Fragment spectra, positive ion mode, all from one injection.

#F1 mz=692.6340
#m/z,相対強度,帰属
57.0345,14,C3H5O+
59.0500,100,C3H7O+
73.0293,59,C3H5O2+
87.0446,32,C4H7O2+
89.0602,20,
115.0757,31,C6H11O2+
117.0914,49,C6H13O2+
120.9751,11,
133.0862,33,
175.1326,46,
177.1121,14,
205.1070,15,
226.9516,17,
233.1735,25,
277.2155,27,C18H29O2+
377.3135,14,
553.5587,12,
Best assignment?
Best ion formula, uncertain: C47H82NO2+. Elutes at 23.9 min. CE 20.
Candidates for C47H78O2 [M+NH4]+, with the chance of each: CCCCCC=CCC=CCC=CCCCCC(=O)OC1CCC2(C)C(=CCC3C2CCC2(C)C(C(C)CCC(CC)C(C)C)CCC32)C1: 6%; CCCCCC=CCC=CCC=CCC=CCCCC(=O)OC1CCC2(C)C(CCC3C2CCC2(C)C(C(C)CCCC(C)C)CCC32)C1: 5%; none of these: 89%

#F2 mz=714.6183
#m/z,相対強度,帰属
56.9035,11,
57.0343,13,C3H5O+
59.0501,100,C3H7O+
82.8897,11,
85.9527,11,
99.0812,15,C6H11O+
101.0602,30,C5H9O2+
115.0756,24,C6H11O2+
117.0914,57,C6H13O2+
157.1223,12,
175.1331,27,
233.1765,24,
324.2853,14,C18H39NNaO2+
441.3216,21,
566.8940,14,
579.3505,13,
Which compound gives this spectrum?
Best ion formula, uncertain: C47H81NNaO2+. This ion alone may not settle the call. Elutes at 23.8 min. CE 20.

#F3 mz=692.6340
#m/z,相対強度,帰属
59.0500,100,C3H7O+
73.0292,62,C3H5O2+
87.0447,38,C4H7O2+
89.0603,38,
99.0812,12,C6H11O+
101.0970,13,C6H13O+
108.0859,12,
115.0756,17,C6H11O2+
117.0914,60,C6H13O2+
133.0859,44,
175.1332,43,
177.1122,28,
205.1073,26,
223.2003,12,
233.1728,29,
277.2155,26,C18H29O2+
285.3474,14,
551.5036,17,
Best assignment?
Best ion formula, uncertain: C47H82NO2+. Elutes at 23.8 min. CE 20.
Candidates for C47H78O2 [M+NH4]+, with the chance of each: CCCCCC=CCC=CCC=CCCCCC(=O)OC1CCC2(C)C(=CCC3C2CCC2(C)C(C(C)CCC(CC)C(C)C)CCC32)C1: 6%; CCCCCC=CCC=CCC=CCC=CCCCC(=O)OC1CCC2(C)C(CCC3C2CCC2(C)C(C(C)CCCC(C)C)CCC32)C1: 5%; none of these: 89%

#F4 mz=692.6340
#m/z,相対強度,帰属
57.0344,8,C3H5O+
59.0500,47,C3H7O+
71.0723,100,
71.0762,15,
73.0292,26,C3H5O2+
87.0444,14,C4H7O2+
89.0604,13,
90.8710,6,
98.9316,6,
115.0759,10,C6H11O2+
117.0913,29,C6H13O2+
131.0704,6,
133.0859,20,
161.0814,7,
175.1336,11,
194.7940,6,
205.1056,8,
233.1748,14,
277.2170,12,C18H29O2+
362.9315,6,
534.3366,7,
551.5034,7,
667.1265,6,
Annotation?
Best ion formula, uncertain: C47H82NO2+. A better scan would help confirm this. Elutes at 23.9 min. CE 20.

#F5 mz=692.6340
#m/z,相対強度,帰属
57.0344,23,C3H5O+
59.0500,100,C3H7O+
73.0292,53,C3H5O2+
87.0447,33,C4H7O2+
89.0539,9,
89.0603,30,
99.0806,12,C6H11O+
115.0756,22,C6H11O2+
115.0870,14,
117.0911,59,C6H13O2+
131.0702,16,
133.0859,35,
152.8985,11,
156.9764,9,
175.1328,31,
180.0001,10,
182.0330,11,
190.1224,10,C12H16NO+
198.8378,13,
205.1068,13,
420.2400,11,
471.7412,12,
551.5095,16,
621.8578,11,
What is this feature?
Best ion formula, uncertain: C47H82NO2+. Elutes at 23.9 min. CE 20.
Candidates for C47H78O2 [M+NH4]+, with the chance of each: CCCCCC=CCC=CCC=CCCCCC(=O)OC1CCC2(C)C(=CCC3C2CCC2(C)C(C(C)CCC(CC)C(C)C)CCC32)C1: 6%; CCCCCC=CCC=CCC=CCC=CCCCC(=O)OC1CCC2(C)C(CCC3C2CCC2(C)C(C(C)CCCC(C)C)CCC32)C1: 5%; none of these: 89%

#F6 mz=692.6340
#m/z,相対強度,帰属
57.0345,24,C3H5O+
59.0500,100,C3H7O+
73.0291,58,C3H5O2+
87.0449,30,C4H7O2+
89.0605,27,
94.0970,12,
115.0754,12,C6H11O2+
117.0912,52,C6H13O2+
133.0860,38,
136.9149,12,
147.0093,10,
147.0802,10,C10H11O+
175.1326,38,
177.1116,18,
205.1078,14,
233.1741,24,
277.2156,27,C18H29O2+
352.8912,12,
369.3523,14,C27H45+
405.4503,13,
551.5021,20,
What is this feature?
Best ion formula, uncertain: C47H82NO2+. Elutes at 23.8 min. CE 20.
Candidates for C47H78O2 [M+NH4]+, with the chance of each: CCCCCC=CCC=CCC=CCCCCC(=O)OC1CCC2(C)C(=CCC3C2CCC2(C)C(C(C)CCC(CC)C(C)C)CCC32)C1: 6%; CCCCCC=CCC=CCC=CCC=CCCCC(=O)OC1CCC2(C)C(CCC3C2CCC2(C)C(C(C)CCCC(C)C)CCC32)C1: 5%; none of these: 89%

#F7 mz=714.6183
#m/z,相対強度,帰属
57.0344,11,C3H5O+
59.0501,100,C3H7O+
71.0862,14,C5H11+
87.0449,16,C4H7O2+
101.0601,46,C5H9O2+
102.1324,12,
105.0401,13,
108.0859,15,
115.0757,26,C6H11O2+
117.0913,59,C6H13O2+
120.9261,17,
121.1542,13,
175.1334,35,
233.1747,27,
249.9063,13,
398.6819,13,
412.3555,13,
441.3201,35,
441.3796,19,
551.5011,17,
579.1373,15,
Annotation?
Best ion formula, uncertain: C47H81NNaO2+. This ion alone may not settle the call. Elutes at 23.9 min. CE 20.

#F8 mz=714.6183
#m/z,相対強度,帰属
54.9471,15,
57.0344,27,C3H5O+
59.0500,100,C3H7O+
101.0603,55,C5H9O2+
105.9654,14,
115.0758,36,C6H11O2+
117.0911,72,C6H13O2+
133.0287,14,C8H5O2+
157.1222,31,
175.1339,36,
199.1340,14,
233.1748,18,
283.2635,19,C18H35O2+
301.2885,14,
441.3222,36,
441.3848,30,
483.3463,15,
551.5015,31,
Identity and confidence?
Best ion formula, uncertain: C47H81NNaO2+. This ion alone may not settle the call. Elutes at 23.9 min. CE 20.

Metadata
Organism: Homo sapiens
Mass spectrometer: Thermo Q Exactive Plus Orbitrap
Sample: material: adipose tissue; clinical group: lean; depot location: Subcutaneous
Data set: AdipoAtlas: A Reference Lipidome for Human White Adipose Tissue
